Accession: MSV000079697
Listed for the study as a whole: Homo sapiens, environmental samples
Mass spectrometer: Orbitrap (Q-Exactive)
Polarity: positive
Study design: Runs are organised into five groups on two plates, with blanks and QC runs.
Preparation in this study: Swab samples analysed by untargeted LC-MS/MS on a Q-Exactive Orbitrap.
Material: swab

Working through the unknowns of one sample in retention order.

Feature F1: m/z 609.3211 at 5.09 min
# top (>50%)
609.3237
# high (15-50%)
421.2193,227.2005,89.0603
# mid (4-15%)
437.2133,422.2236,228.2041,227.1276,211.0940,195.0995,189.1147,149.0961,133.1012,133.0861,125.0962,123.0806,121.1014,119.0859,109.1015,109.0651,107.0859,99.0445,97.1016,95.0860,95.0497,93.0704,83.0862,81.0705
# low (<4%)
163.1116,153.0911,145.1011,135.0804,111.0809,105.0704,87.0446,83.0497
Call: Ion formula probably C30H50NaO11+.
Peak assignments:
609.3237 C30H50NaO11+ precursor
437.2133 C21H34NaO8+
421.2193 C21H34NaO7+
227.2005 C14H27O2+
227.1276 C12H19O4+
211.0940 C9H16NaO4+
195.0995 C9H16NaO3+
163.1116 C11H15O+
153.0911 C9H13O2+
149.0961 C10H13O+
145.1011 C11H13+
135.0804 C9H11O+
133.1012 C10H13+
133.0861 C6H13O3+
125.0962 C8H13O+
123.0806 C8H11O+
121.1014 C9H13+
119.0859 C9H11+
111.0809 C7H11O+
109.1015 C8H13+
109.0651 C7H9O+
107.0859 C8H11+
105.0704 C8H9+
99.0445 C5H7O2+
97.1016 C7H13+
95.0860 C7H11+
95.0497 C6H7O+
93.0704 C7H9+
89.0603 C4H9O2+
87.0446 C4H7O2+
83.0862 C6H11+
83.0497 C5H7O+
81.0705 C6H9+

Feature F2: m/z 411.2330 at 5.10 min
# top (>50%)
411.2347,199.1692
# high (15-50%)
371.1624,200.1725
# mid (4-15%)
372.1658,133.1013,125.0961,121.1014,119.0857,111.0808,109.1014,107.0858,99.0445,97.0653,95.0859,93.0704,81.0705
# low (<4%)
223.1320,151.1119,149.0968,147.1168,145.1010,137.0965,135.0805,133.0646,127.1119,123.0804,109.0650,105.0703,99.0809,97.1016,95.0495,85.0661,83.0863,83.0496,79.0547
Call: Ion formula probably C20H36NaO7+.
Peak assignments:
411.2347 C20H36NaO7+ precursor
223.1320 C13H19O3+
199.1692 C12H23O2+
151.1119 C10H15O+
149.0968 C10H13O+
147.1168 C11H15+
145.1010 C11H13+
137.0965 C9H13O+
135.0805 C9H11O+
133.1013 C10H13+
133.0646 C9H9O+
127.1119 C8H15O+
125.0961 C8H13O+
123.0804 C8H11O+
121.1014 C9H13+
119.0857 C9H11+
111.0808 C7H11O+
109.1014 C8H13+
109.0650 C7H9O+
107.0858 C8H11+
105.0703 C8H9+
99.0809 C6H11O+
99.0445 C5H7O2+
97.1016 C7H13+
97.0653 C6H9O+
95.0859 C7H11+
95.0495 C6H7O+
93.0704 C7H9+
83.0863 C6H11+
83.0496 C5H7O+
81.0705 C6H9+
79.0547 C6H7+

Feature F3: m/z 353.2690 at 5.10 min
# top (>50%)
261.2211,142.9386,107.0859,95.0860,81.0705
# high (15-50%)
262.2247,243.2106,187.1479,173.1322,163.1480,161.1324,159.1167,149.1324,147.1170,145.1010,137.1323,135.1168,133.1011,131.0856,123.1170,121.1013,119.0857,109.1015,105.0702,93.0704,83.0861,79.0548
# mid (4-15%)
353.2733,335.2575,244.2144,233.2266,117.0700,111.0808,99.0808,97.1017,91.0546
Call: Tentatively the lipid MG 18:3 (C21H36O4, [M+H]+).
Peak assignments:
335.2575 C21H35O3+ (H2O lost)
261.2211 C18H29O+ (C3H8O3 lost)
243.2106 C18H27+
233.2266 C17H29+
187.1479 C14H19+
173.1322 C13H17+
163.1480 C12H19+
161.1324 C12H17+
159.1167 C12H15+
149.1324 C11H17+
147.1170 C11H15+
145.1010 C11H13+
137.1323 C10H17+
135.1168 C10H15+
133.1011 C10H13+
131.0856 C10H11+
123.1170 C9H15+
121.1013 C9H13+
119.0857 C9H11+
117.0700 C9H9+
111.0808 C7H11O+
109.1015 C8H13+
107.0859 C8H11+
105.0702 C8H9+
99.0808 C6H11O+
97.1017 C7H13+
95.0860 C7H11+
93.0704 C7H9+
91.0546 C7H7+
83.0861 C6H11+
81.0705 C6H9+
79.0548 C6H7+

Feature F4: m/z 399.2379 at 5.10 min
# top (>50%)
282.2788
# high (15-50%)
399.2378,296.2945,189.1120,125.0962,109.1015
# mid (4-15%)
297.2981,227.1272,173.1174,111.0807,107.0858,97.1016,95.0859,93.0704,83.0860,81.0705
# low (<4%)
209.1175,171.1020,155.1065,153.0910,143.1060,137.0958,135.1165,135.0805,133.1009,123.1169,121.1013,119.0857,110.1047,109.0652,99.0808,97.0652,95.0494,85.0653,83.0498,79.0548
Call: Ion formula probably C21H35O7+. May be an in-source fragment. Some main peaks are unassigned, so the spectrum may be mixed.

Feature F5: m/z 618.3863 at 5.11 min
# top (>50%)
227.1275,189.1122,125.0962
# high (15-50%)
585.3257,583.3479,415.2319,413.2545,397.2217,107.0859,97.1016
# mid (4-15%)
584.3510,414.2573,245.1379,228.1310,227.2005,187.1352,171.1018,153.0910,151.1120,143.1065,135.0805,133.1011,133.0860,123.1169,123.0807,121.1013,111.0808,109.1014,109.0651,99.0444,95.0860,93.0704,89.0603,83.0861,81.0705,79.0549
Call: Ion formula probably C31H56NO11+.
Peak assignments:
583.3479 C31H51O10+ (H2O + NH3 lost)
415.2319 C21H35O8+
413.2545 C22H37O7+
397.2217 C21H33O7+
245.1379 C12H21O5+
227.2005 C14H27O2+
227.1275 C12H19O4+
189.1122 C9H17O4+
171.1018 C9H15O3+
153.0910 C9H13O2+
151.1120 C10H15O+
143.1065 C8H15O2+
135.0805 C9H11O+
133.1011 C10H13+
133.0860 C6H13O3+
125.0962 C8H13O+
123.1169 C9H15+
123.0807 C8H11O+
121.1013 C9H13+
111.0808 C7H11O+
109.1014 C8H13+
109.0651 C7H9O+
107.0859 C8H11+
99.0444 C5H7O2+
97.1016 C7H13+
95.0860 C7H11+
93.0704 C7H9+
89.0603 C4H9O2+
83.0861 C6H11+
81.0705 C6H9+
79.0549 C6H7+

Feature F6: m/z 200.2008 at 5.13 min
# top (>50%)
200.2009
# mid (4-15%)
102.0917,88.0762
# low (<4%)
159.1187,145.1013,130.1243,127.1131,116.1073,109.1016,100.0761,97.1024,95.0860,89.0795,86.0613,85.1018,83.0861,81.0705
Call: [M+H]+ of C12H25NO; probably Dodecanamide, CCCCCCCCCCCC(N)=O or a near isomer.
Candidates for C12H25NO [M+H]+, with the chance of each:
Dodecanamide, CCCCCCCCCCCC(N)=O 74%
something else 26%
Peak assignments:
200.2009 C12H26NO+ precursor
116.1073 C6H14NO+ (C6H12 lost)
109.1016 C8H13+ (C4H13NO lost)
102.0917 C5H12NO+ (C7H14 lost)
100.0761 C5H10NO+
95.0860 C7H11+
88.0762 C4H10NO+
85.1018 C6H13+
83.0861 C6H11+
81.0705 C6H9+

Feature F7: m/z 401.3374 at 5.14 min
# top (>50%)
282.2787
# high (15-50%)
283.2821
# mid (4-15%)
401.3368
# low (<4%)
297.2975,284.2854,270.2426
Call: Tentatively CCCCCCCCCCCCCCCC(=O)NCCN(CCO)CC(=O)O or a related isomer (C22H44N2O4, [M+H]+). Class: Carboxylic acids and derivatives.
Candidates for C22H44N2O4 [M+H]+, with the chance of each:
CCCCCCCCCCCCCCCC(=O)NCCN(CCO)CC(=O)O 63%
something else 37%
Peak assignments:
401.3368 C22H45N2O4+ precursor
282.2787 C18H36NO+

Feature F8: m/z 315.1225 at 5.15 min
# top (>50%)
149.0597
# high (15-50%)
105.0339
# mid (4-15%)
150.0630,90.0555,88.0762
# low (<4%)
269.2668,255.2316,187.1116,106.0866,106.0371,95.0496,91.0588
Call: [M+H]+ of C18H18O5; probably Diethylene glycol dibenzoate, O=C(OCCOCCOC(=O)c1ccccc1)c1ccccc1 or a near isomer.
Candidates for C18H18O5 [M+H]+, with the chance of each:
Diethylene glycol dibenzoate, O=C(OCCOCCOC(=O)c1ccccc1)c1ccccc1 42%
something else 58%
Peak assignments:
149.0597 C9H9O2+
105.0339 C7H5O+

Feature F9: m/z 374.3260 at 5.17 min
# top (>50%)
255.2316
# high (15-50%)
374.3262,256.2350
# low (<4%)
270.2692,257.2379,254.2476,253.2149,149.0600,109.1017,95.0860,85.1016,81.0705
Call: [M]+ of C21H44NO4; probably bis(2-hydroxyethyl)-methyl-(2-tetradecanoyloxyethyl)azanium, CCCCCCCCCCCCCC(=O)OCC[N+](C)(CCO)CCO or a near isomer.
Candidates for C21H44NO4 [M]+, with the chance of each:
bis(2-hydroxyethyl)-methyl-(2-tetradecanoyloxyethyl)azanium, CCCCCCCCCCCCCC(=O)OCC[N+](C)(CCO)CCO 73%
something else 27%
Peak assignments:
374.3262 C21H44NO4+ precursor
255.2316 C16H31O2+

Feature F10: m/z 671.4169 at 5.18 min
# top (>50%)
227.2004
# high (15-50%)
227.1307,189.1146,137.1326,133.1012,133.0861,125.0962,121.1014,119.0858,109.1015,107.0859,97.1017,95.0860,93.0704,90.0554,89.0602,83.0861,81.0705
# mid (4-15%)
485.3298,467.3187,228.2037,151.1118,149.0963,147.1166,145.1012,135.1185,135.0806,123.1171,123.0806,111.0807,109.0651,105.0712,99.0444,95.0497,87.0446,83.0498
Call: By mass alone: 151.1118 C10H15O+, 149.0963 C10H13O+, 147.1166 C11H15+, 145.1012 C11H13+, 137.1326 C10H17+, 135.0806 C9H11O+, 133.1012 C10H13+, 133.0861 C6H13O3+, 125.0962 C8H13O+, 123.1171 C9H15+, 123.0806 C8H11O+, 121.1014 C9H13+, 119.0858 C9H11+, 111.0807 C7H11O+, 109.1015 C8H13+, 109.0651 C7H9O+, 107.0859 C8H11+, 99.0444 C5H7O2+, 97.1017 C7H13+, 95.0860 C7H11+, 95.0497 C6H7O+, 93.0704 C7H9+, 90.0554 C3H8NO2+, 89.0602 C4H9O2+, 87.0446 C4H7O2+, 83.0861 C6H11+, 83.0498 C5H7O+, 81.0705 C6H9+. No formula scored well. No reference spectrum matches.

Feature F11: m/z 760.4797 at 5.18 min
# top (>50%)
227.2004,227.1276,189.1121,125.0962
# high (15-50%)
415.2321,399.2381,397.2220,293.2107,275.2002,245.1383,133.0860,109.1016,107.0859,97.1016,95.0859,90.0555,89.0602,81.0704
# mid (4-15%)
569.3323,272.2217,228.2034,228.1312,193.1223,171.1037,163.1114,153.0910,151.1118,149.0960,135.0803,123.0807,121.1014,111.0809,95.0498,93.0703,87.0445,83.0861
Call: Ion formula probably C39H70NO13+. A better scan would help confirm this.
Peak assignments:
569.3323 C30H49O10+
415.2321 C21H35O8+
399.2381 C21H35O7+
397.2220 C21H33O7+
293.2107 C18H29O3+
275.2002 C18H27O2+
272.2217 C15H30NO3+
245.1383 C12H21O5+
227.2004 C14H27O2+
227.1276 C12H19O4+
193.1223 C12H17O2+
189.1121 C9H17O4+
171.1037 C12H13N+•
163.1114 C11H15O+
153.0910 C9H13O2+
151.1118 C10H15O+
149.0960 C10H13O+
135.0803 C9H11O+
133.0860 C6H13O3+
125.0962 C8H13O+
123.0807 C8H11O+
121.1014 C9H13+
111.0809 C7H11O+
109.1016 C8H13+
107.0859 C8H11+
97.1016 C7H13+
95.0859 C7H11+
95.0498 C6H7O+
93.0703 C7H9+
89.0602 C4H9O2+
87.0445 C4H7O2+
83.0861 C6H11+
81.0704 C6H9+

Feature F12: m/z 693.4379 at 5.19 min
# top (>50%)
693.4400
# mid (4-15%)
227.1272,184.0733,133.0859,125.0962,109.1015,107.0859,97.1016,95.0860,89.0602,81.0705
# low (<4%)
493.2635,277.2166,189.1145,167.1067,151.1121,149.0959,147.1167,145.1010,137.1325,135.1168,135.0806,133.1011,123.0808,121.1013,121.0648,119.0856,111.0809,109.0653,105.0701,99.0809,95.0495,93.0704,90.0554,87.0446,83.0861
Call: By mass alone: 151.1121 C10H15O+, 147.1167 C11H15+, 145.1010 C11H13+, 137.1325 C10H17+, 135.1168 C10H15+, 135.0806 C9H11O+, 133.1011 C10H13+, 133.0859 C6H13O3+, 125.0962 C8H13O+, 123.0808 C8H11O+, 121.1013 C9H13+, 121.0648 C8H9O+, 119.0856 C9H11+, 111.0809 C7H11O+, 109.1015 C8H13+, 109.0653 C7H9O+, 107.0859 C8H11+, 105.0701 C8H9+, 99.0809 C6H11O+, 97.1016 C7H13+, 95.0860 C7H11+, 95.0495 C6H7O+, 93.0704 C7H9+, 90.0554 C3H8NO2+, 89.0602 C4H9O2+, 87.0446 C4H7O2+, 83.0861 C6H11+, 81.0705 C6H9+. No formula scored well. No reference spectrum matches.

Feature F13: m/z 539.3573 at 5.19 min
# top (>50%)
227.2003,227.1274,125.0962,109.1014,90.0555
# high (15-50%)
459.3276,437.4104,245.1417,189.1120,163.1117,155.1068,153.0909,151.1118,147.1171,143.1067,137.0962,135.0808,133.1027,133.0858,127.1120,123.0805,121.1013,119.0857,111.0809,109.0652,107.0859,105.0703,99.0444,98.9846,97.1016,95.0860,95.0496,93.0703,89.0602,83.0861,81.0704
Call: Ion formula probably C30H51O8+. A better scan would help confirm this.
Peak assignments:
227.2003 C14H27O2+
227.1274 C12H19O4+
189.1120 C9H17O4+
163.1117 C11H15O+
155.1068 C9H15O2+
153.0909 C9H13O2+
151.1118 C10H15O+
147.1171 C11H15+
143.1067 C8H15O2+
137.0962 C9H13O+
135.0808 C9H11O+
127.1120 C8H15O+
125.0962 C8H13O+
123.0805 C8H11O+
121.1013 C9H13+
119.0857 C9H11+
111.0809 C7H11O+
109.1014 C8H13+
109.0652 C7H9O+
107.0859 C8H11+
105.0703 C8H9+
99.0444 C5H7O2+
97.1016 C7H13+
95.0860 C7H11+
95.0496 C6H7O+
93.0703 C7H9+
83.0861 C6H11+
81.0704 C6H9+

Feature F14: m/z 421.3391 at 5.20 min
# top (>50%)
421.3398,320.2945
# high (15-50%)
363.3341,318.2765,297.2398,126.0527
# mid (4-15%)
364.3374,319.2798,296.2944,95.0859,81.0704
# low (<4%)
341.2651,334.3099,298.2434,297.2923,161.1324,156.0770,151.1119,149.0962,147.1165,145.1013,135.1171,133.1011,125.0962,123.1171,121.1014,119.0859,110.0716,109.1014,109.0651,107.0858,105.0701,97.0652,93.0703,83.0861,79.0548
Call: Tentatively pendecamaine, CCCCCCCCCCCCCCCC(=O)NCCC[N+](C)(C)CC(=O)[O-] or a related isomer (C23H46N2O3, [M+Na]+). Class: Carboxylic acids and derivatives. This ion alone may not settle the call.
Peak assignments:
421.3398 C23H46N2NaO3+ precursor
363.3341 C21H44N2NaO+ (C2H2O2 lost)
320.2945 C21H38NO+
318.2765 C19H37NNaO+
297.2398 C16H34NaO3+
296.2944 C19H38NO+
126.0527 C4H9NNaO2+
95.0859 C7H11+
81.0704 C6H9+

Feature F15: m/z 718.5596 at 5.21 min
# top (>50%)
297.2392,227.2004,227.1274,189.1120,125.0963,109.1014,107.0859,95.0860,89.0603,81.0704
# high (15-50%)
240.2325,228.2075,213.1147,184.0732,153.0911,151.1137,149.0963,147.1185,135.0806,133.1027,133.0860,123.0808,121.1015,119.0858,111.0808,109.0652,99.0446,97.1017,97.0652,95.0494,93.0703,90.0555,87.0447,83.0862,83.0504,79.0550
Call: By mass alone: 149.0963 C10H13O+, 135.0806 C9H11O+, 133.0860 C6H13O3+, 125.0963 C8H13O+, 123.0808 C8H11O+, 121.1015 C9H13+, 119.0858 C9H11+, 111.0808 C7H11O+, 109.1014 C8H13+, 109.0652 C7H9O+, 107.0859 C8H11+, 99.0446 C5H7O2+, 97.1017 C7H13+, 97.0652 C6H9O+, 95.0860 C7H11+, 95.0494 C6H7O+, 93.0703 C7H9+, 90.0555 C3H8NO2+, 89.0603 C4H9O2+, 87.0447 C4H7O2+, 83.0862 C6H11+, 81.0704 C6H9+, 79.0550 C6H7+. No formula scored well. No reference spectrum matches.

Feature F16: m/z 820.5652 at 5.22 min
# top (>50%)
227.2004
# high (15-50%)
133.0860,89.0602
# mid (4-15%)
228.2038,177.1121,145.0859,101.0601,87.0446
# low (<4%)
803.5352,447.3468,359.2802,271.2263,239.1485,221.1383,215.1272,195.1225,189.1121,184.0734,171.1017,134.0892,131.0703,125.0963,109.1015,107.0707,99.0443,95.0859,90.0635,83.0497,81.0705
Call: By mass alone: 133.0860 C6H13O3+, 89.0602 C4H9O2+, 87.0446 C4H7O2+. No formula scored well. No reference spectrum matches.
